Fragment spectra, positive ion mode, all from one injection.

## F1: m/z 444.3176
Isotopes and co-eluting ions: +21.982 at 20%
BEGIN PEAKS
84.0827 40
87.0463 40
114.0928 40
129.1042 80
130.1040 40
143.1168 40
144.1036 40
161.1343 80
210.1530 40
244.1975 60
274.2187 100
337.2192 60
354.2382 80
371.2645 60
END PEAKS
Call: Ion formula probably C21H42N5O5+. This spectrum alone may not be enough to confirm it. Estimated probability 0.62. tR 3.9 min.

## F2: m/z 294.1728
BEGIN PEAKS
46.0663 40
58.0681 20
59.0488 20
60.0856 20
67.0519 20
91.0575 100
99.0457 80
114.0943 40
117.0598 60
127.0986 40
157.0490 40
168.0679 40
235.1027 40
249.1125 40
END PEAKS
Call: Precursor loses C3H9N to 235.1027. Small ions: 59.0488 C3H7O+, 46.0663 C2H8N+. tR 3.9 min.

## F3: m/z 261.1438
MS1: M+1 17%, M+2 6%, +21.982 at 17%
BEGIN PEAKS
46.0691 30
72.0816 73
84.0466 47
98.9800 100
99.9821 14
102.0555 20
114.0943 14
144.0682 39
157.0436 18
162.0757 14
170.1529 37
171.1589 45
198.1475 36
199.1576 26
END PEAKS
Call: Ion C11H21N2O5+, likely [M+H]+ of C11H20N2O5; structure open. tR 3.9 min.

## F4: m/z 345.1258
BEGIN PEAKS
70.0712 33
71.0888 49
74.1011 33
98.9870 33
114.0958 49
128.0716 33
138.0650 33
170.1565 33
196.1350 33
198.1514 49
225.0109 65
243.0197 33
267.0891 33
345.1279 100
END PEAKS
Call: Small ions: 170.1565 C10H20NO+. tR 3.9 min.

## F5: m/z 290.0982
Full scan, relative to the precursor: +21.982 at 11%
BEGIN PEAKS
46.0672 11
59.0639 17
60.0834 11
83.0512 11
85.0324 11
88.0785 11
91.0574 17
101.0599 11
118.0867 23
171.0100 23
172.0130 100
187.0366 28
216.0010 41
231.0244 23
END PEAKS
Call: Small ions: 118.0867 C5H12NO2+, 83.0512 C5H7O+. Candidate ion formulas, none certain: C13H21ClNO2S+ (score 0.09, explains 71%). tR 3.9 min.

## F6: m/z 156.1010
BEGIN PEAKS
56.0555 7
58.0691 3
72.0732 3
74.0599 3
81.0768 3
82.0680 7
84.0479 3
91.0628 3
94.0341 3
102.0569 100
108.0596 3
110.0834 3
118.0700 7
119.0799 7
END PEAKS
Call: Ion formula probably C8H14NO2+. Estimated probability 0.84. tR 3.9 min.

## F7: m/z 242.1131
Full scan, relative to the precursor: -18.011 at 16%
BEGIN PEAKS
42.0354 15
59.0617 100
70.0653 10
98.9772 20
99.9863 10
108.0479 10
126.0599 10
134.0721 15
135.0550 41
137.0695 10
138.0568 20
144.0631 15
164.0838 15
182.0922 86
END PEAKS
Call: Candidate ion formulas, none certain: C10H16N3O4+ (score 0.87, explains 61%). If right, neutral C10H15N3O4, [M+H]+. Under C10H16N3O4+: assigned ions: 182.0922 C8H12N3O2+, 138.0568 C7H8NO2+, 135.0550 C7H7N2O+, 134.0721 C7H8N3+, 59.0617 C2H7N2+, 42.0354 C2H4N+. tR 3.9 min.

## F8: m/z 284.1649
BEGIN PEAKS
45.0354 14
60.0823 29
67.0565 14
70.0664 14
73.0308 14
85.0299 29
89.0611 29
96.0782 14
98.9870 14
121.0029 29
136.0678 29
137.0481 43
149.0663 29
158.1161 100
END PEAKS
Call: Small ions: 89.0611 C4H9O2+, 85.0299 C4H5O2+, 60.0823 C3H10N+. Commonly read as 89.0611 (polyethylene glycol unit), 85.0299 (the acylcarnitine marker), though other structures fit. tR 3.9 min.

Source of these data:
Sample origin: Haliotis discus hannai
Instrument: ABI Sciex 5600 TripleTOF
Sample metadata: treatment: 31 °C acute heat for 3 hours; method: positive ion mode, HILIC; material: hepatopancreas; acclimation: 30 °C for 62 days; heat exposure: group H exposure to 31°C for 3hours; chromatography: HILIC; Acquity UPLC BEH Amide (100 x 2.1mm, 1.7µm)
Dataset: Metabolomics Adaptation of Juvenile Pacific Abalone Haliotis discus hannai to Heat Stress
